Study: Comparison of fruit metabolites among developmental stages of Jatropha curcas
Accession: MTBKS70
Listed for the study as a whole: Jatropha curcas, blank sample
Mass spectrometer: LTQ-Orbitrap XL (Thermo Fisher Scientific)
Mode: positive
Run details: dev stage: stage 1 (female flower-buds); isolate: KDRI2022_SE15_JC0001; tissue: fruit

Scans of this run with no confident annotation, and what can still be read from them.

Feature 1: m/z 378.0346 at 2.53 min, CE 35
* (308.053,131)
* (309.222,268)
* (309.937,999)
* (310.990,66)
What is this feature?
Reads as inorganic or metal-containing ion. A better scan would help confirm this. Confidence 0.78.

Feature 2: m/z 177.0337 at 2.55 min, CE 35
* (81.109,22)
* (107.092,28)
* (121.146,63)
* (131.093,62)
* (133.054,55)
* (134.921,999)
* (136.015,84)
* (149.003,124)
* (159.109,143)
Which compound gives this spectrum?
Reads as inorganic or metal-containing ion. A better scan would help confirm this. Confidence 0.78.

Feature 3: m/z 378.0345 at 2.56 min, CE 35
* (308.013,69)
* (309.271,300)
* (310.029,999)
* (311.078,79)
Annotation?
Reads as inorganic or metal-containing ion. A better scan would help confirm this. Confidence 0.78.

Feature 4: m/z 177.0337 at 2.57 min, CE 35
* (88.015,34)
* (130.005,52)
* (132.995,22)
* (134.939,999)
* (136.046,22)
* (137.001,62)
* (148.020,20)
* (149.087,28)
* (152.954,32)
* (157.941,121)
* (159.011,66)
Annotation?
Reads as inorganic or metal-containing ion. Confidence 0.80.

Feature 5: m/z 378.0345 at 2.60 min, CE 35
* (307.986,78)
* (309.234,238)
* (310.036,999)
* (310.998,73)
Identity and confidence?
Reads as inorganic or metal-containing ion. A better scan would help confirm this. Confidence 0.78.

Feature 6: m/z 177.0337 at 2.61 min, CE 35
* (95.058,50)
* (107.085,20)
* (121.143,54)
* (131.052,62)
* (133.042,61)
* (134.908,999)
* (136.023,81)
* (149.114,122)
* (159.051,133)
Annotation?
Reads as inorganic or metal-containing ion. A better scan would help confirm this. Confidence 0.78.

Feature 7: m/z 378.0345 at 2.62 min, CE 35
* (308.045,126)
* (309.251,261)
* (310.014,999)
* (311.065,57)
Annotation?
Reads as inorganic or metal-containing ion. A better scan would help confirm this. Confidence 0.78.

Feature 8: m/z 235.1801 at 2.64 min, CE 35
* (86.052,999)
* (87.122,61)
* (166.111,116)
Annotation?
Tentative composition C14H23N2O+. A better scan would help confirm this. Some main peaks are unassigned, so the spectrum may be mixed.

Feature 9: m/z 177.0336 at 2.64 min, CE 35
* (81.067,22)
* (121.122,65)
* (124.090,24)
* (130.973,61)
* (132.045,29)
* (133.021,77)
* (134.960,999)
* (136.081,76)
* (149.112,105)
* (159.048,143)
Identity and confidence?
Reads as inorganic or metal-containing ion. Confidence 0.80.

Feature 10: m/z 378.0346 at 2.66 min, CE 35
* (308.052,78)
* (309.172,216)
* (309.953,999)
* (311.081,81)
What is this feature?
Reads as inorganic or metal-containing ion. A better scan would help confirm this. Confidence 0.78.

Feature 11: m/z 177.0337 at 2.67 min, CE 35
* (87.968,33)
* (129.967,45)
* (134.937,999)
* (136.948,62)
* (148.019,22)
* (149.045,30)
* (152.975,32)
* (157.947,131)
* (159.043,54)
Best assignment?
Reads as inorganic or metal-containing ion. Confidence 0.80.

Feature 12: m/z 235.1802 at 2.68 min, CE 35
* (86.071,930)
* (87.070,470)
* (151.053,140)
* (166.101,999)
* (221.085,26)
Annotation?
Tentative composition C14H23N2O+. Some main peaks are unassigned, so the spectrum may be mixed.

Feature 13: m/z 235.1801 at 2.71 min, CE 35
* (86.059,999) C4H8NO+
* (166.141,125)
Annotation?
Tentative composition C14H23N2O+. A better scan would help confirm this. Confidence 0.69.

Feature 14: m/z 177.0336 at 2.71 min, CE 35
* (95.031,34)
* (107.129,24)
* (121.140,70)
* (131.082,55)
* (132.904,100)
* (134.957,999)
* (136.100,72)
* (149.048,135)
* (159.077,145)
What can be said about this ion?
Reads as inorganic or metal-containing ion. A better scan would help confirm this. Confidence 0.78.

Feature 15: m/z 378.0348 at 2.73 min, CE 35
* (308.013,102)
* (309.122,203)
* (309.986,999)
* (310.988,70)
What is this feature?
Reads as inorganic or metal-containing ion. A better scan would help confirm this. Confidence 0.78.

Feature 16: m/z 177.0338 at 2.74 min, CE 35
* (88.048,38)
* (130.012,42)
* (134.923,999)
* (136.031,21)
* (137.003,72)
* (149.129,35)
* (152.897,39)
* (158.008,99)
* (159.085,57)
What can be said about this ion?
Reads as inorganic or metal-containing ion. Confidence 0.80.

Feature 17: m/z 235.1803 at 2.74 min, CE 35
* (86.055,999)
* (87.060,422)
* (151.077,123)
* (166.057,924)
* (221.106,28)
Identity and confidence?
Tentative composition C14H23N2O+. A better scan would help confirm this. Some main peaks are unassigned, so the spectrum may be mixed.

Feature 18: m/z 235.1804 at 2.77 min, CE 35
* (86.061,999) C4H8NO+
* (87.074,51)
* (166.037,125)
What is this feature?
Tentative composition C14H23N2O+. Confidence 0.66.

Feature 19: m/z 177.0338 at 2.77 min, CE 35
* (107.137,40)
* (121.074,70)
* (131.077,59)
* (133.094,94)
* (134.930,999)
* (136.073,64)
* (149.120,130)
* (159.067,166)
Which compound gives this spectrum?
Reads as inorganic or metal-containing ion. A better scan would help confirm this. Confidence 0.78.
